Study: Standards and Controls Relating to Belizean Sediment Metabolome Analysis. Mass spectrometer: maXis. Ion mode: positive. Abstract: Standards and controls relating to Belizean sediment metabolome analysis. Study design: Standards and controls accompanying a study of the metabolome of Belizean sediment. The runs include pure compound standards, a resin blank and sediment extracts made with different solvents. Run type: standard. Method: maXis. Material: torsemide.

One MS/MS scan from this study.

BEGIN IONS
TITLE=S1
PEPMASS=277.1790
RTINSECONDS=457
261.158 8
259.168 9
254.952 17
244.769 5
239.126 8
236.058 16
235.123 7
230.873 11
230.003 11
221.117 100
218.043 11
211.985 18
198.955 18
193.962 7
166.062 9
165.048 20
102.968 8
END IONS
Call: Ion formula probably C17H25O3+. The call may need more than this one scan.
